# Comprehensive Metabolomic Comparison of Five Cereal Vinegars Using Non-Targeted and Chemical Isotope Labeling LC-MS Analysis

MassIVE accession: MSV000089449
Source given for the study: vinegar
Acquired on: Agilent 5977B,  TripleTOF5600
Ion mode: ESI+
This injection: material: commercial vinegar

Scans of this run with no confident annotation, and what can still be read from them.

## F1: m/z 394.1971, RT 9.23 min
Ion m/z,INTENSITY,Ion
201.1223,999,
277.1162,812,
229.1168,656,
72.0817,639,C4H10N+
120.0805,591,C8H10N+
231.1104,361,
166.0855,345,C9H12NO2+
137.0598,179,C8H9O2+
84.0450,176,C4H6NO+
394.2016,173,C19H28N3O6+ precursor
102.0546,166,C4H8NO2+
376.1877,165,C19H26N3O5+
297.0530,134,
138.0642,100,
Interpretation: The ion is C19H28N3O6+. Likely class: Carboxylic acids and derivatives. (p = 1.00)

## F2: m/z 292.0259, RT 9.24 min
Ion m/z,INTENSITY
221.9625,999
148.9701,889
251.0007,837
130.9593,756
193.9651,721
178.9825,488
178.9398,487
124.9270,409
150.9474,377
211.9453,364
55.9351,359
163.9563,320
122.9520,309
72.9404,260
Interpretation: Reads as inorganic or metal-containing ion. A better scan would help confirm this. (p = 0.78)

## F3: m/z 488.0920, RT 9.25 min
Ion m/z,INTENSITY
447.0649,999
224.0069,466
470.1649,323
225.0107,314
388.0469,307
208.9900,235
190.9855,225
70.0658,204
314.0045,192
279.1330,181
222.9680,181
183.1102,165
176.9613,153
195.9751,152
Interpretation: Low-mass fragments fit 70.0658 C4H8N+. Formula: undetermined. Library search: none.

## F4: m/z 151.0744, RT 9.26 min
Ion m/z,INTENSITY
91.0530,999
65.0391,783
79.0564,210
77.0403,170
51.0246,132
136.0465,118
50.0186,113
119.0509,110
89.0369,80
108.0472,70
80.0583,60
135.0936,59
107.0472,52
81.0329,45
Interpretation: Losses from the precursor: C2H4O2 to 91.0530. Low-mass fragments fit 65.0391 C5H5+. Formula: undetermined. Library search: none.

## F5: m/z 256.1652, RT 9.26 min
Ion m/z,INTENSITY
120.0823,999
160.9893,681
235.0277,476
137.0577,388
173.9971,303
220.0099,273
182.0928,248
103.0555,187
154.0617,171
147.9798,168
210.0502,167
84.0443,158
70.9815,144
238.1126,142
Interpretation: Low-mass fragments fit 84.0443 C4H6NO+. Formula: undetermined. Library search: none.

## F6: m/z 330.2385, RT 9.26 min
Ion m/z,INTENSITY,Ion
72.0825,999,
171.1497,503,C9H19N2O+
199.1453,200,C10H19N2O2+
86.0970,172,C5H12N+
185.1656,167,C10H21N2O+
55.0569,141,
231.1710,123,C11H23N2O3+
213.1602,43,C11H21N2O2+
132.1027,31,
57.0600,24,
217.1570,21,
175.1097,15,
143.1538,12,
128.1085,12,
Interpretation: The ion is C16H32N3O4+. (p = 1.00)

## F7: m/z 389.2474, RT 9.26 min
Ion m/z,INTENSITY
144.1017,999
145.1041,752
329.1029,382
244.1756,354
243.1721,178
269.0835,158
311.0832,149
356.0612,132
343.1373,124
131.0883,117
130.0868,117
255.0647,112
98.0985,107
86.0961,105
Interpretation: The ion is C18H34N3O6+. What was isolated is the M+1 isotope of that ion.

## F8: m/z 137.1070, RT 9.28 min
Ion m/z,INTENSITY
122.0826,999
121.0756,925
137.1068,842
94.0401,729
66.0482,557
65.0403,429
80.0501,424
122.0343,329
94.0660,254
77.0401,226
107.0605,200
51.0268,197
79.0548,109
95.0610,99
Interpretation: Ion C8H13N2+, likely [M+H]+ of C8H12N2; structure open.

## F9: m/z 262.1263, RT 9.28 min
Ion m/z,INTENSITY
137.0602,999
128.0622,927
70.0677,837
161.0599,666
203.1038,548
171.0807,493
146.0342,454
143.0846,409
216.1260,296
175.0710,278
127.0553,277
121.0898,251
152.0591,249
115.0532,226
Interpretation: Tentative composition C11H20NO6+. This spectrum alone may not be enough to confirm it.

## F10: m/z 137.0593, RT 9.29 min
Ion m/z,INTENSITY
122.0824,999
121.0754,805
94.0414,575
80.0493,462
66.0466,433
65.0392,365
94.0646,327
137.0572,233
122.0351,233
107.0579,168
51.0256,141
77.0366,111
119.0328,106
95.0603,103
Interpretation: Tentative composition C8H9O2+. Some main peaks are unassigned, so the spectrum may be mixed.

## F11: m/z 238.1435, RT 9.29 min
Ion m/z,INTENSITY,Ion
220.1336,999,C13H18NO2+
109.0544,327,
238.1449,322,C13H20NO3+ precursor
192.1323,264,
80.0512,166,
136.0758,142,C8H10NO+
122.0577,126,
108.0441,122,C6H6NO+
148.0834,93,
81.0591,89,
93.0615,59,
120.0441,58,C7H6NO+
220.1060,56,
146.0579,46,
Interpretation: Ion C13H20NO3+, likely [M+H]+ of C13H19NO3; structure open. (p = 0.80)

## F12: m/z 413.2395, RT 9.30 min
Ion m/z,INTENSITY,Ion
86.0973,999,C5H12N+
183.1135,639,C9H15N2O2+
296.1924,357,
203.1343,312,
324.2007,235,
72.0832,196,
395.1830,188,
235.0286,163,
69.0715,93,
316.1115,84,
265.1458,77,
395.1619,71,
377.0576,69,
195.1456,66,C6H19N4O3+
Interpretation: Tentative composition C19H33N4O6+. (p = 0.57)

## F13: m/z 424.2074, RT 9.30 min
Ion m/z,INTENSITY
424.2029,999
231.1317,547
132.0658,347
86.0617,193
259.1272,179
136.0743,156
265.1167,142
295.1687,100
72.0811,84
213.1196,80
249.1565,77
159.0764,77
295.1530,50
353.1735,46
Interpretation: Low-mass fragments fit 159.0764 C6H11N2O3+, 132.0658 C5H10NO3+, 72.0811 C4H10N+. Formula: undetermined. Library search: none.

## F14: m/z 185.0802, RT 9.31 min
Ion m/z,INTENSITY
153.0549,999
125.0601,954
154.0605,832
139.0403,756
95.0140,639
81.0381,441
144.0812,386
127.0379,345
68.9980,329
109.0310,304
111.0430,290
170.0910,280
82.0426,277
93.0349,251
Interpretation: [M+H]+ of C9H12O4; best candidate, uncertain: 3,4,5-Trimethoxyphenol, COc1cc(O)cc(OC)c1OC.

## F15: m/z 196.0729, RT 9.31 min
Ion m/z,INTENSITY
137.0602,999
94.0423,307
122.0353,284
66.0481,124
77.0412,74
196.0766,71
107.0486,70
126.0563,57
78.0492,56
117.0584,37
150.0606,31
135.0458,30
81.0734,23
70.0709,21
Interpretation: Low-mass fragments fit 126.0563 C6H8NO2+. Formula candidates: C6H15NO4P+ 0.26. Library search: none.

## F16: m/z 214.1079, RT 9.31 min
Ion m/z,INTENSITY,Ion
105.0725,999,
137.0591,778,C8H9O2+
168.0595,431,
77.0379,370,C6H5+
72.0810,339,C4H10N+
122.0373,220,C7H6O2+•
51.0322,127,
214.1116,97,
94.0484,43,
79.0530,39,
70.0638,37,
69.0551,37,
Interpretation: Tentative composition C10H16NO4+. A better scan would help confirm this. (p = 0.61)

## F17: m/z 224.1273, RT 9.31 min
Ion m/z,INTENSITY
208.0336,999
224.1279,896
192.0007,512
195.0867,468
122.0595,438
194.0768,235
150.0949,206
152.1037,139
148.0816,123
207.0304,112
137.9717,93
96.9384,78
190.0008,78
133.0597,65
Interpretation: Tentative composition C12H18NO3+. Some main peaks are unassigned, so the spectrum may be mixed.

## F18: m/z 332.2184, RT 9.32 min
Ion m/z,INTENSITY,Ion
173.1288,999,C8H17N2O2+
86.0979,435,
128.1078,178,C7H14NO+
60.0471,100,
201.1237,100,C9H17N2O3+
87.0567,68,C3H7N2O+
69.0718,54,
132.1066,25,
245.1852,25,
105.0652,23,
286.1932,21,
110.0965,15,
155.1223,14,
108.0861,12,
Interpretation: Tentatively Ser-Ile-Leu, CCC(C)C(NC(=O)C(N)CO)C(=O)NC(CC(C)C)C(=O)O or a related isomer (C15H29N3O5, [M+H]+). Likely class: Carboxylic acids and derivatives. (p = 0.51).
Possible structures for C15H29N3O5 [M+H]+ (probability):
  16% Ser-Ile-Ile, CCC(C)C(NC(=O)C(NC(=O)C(N)CO)C(C)CC)C(=O)O
  10% Ser-Ile-Leu, CCC(C)C(NC(=O)C(N)CO)C(=O)NC(CC(C)C)C(=O)O
  4% Ser-Leu-Leu, CC(C)CC(NC(=O)C(CC(C)C)NC(=O)C(N)CO)C(=O)O
  4% Ser-Leu-Ile, CCC(C)C(NC(=O)C(CC(C)C)NC(=O)C(N)CO)C(=O)O
  66% not listed

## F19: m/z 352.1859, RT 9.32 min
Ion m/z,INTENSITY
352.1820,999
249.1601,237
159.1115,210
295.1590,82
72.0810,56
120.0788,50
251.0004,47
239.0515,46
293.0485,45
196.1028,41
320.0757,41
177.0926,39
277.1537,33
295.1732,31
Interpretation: Losses from the precursor: C2H5NO2 to 277.1537. Low-mass fragments fit 72.0810 C4H10N+. Formula: undetermined. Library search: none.

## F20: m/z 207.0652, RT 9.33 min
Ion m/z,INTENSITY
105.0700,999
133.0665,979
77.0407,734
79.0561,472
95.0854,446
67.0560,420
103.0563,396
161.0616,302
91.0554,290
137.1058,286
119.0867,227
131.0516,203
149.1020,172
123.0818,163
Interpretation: Tentative composition C11H11O4+. This spectrum alone may not be enough to confirm it. Some main peaks are unassigned, so the spectrum may be mixed.

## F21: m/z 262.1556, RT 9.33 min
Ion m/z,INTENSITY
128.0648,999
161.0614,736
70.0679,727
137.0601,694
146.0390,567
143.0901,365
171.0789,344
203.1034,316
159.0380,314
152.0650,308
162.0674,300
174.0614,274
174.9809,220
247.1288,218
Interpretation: Formula: undetermined. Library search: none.

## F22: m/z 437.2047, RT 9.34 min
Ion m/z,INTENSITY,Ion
213.1252,999,C10H17N2O3+
130.0857,296,C6H12NO2+
437.1985,254,
70.0669,219,
374.1688,164,
72.0829,147,
263.1067,118,C18H15O2+
116.0709,111,C5H10NO2+
272.1197,110,C18H14N3+
197.1302,98,C10H17N2O2+
185.0921,95,C8H13N2O3+
84.0821,83,C5H10N+
197.0965,68,C14H13O+
322.1886,65,
Interpretation: Tentative composition C20H29N4O7+. This spectrum alone may not be enough to confirm it. (p = 0.66).
Possible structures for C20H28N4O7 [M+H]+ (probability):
  6% CC(NC(=O)C(N)Cc1ccc(O)cc1)C(=O)N1CCCC1C(=O)NC(CO)C(=O)O (in silico)
  4% CC(N)C(=O)NC(Cc1ccc(O)cc1)C(=O)N1CCCC1C(=O)NC(CO)C(=O)O (in silico)
  90% not listed

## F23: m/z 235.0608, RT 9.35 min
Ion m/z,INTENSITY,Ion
103.0544,999,C8H7+
147.0435,807,C9H7O2+
131.0492,441,C9H7O+
77.0405,402,
175.0417,327,
119.0486,286,C8H7O+
147.0881,270,
91.0541,259,C7H7+
132.0676,246,
148.9078,151,
65.0411,146,
102.0489,117,
191.0701,114,C11H11O3+
129.0313,103,
Interpretation: Tentative composition C12H11O5+. This spectrum alone may not be enough to confirm it. (p = 0.61)

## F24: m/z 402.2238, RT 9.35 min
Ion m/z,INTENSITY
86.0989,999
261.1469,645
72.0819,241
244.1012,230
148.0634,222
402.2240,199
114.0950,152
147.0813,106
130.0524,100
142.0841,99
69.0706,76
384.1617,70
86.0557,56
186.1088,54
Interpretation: Low-mass fragments fit 72.0819 C4H10N+, 69.0706 C5H9+. Formula: undetermined. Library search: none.

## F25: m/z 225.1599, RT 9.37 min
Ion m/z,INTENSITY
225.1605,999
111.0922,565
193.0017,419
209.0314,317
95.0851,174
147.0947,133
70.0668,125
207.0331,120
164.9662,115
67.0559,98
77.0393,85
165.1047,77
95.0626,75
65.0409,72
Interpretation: Tentative composition C12H21N2O2+. A better scan would help confirm this.

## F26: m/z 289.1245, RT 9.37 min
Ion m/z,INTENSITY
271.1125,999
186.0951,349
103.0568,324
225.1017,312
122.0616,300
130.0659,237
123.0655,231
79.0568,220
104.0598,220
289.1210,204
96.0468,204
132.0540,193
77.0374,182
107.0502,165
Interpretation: Tentative composition C16H18NO4+. What was isolated is the M+1 isotope of that ion.

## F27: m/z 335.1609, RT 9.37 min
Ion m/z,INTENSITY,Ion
289.1584,999,
148.0757,775,C9H10NO+
194.0821,635,C10H12NO3+
335.1655,477,
107.0499,269,C7H7O+
176.0706,235,C10H10NO2+
317.1433,226,
146.0591,199,
133.0620,168,C4H9N2O3+
119.0456,139,C3H7N2O3+
131.0485,116,C9H7O+
135.0669,111,
98.0977,101,C6H12N+
142.1237,91,C8H16NO+
Interpretation: Ion C17H23N2O5+, likely [M+H]+ of C17H22N2O5; structure open. (p = 0.81)

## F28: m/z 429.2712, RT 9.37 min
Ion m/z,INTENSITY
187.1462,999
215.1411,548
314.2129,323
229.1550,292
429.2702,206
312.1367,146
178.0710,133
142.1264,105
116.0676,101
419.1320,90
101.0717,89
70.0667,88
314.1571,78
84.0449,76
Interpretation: Tentative composition C20H37N4O6+.

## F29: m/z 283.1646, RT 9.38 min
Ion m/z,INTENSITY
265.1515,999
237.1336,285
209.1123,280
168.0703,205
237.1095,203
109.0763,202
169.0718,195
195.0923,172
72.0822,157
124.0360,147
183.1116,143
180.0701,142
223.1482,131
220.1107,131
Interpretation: Low-mass fragments fit 109.0763 C6H9N2+. Formula: undetermined. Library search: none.
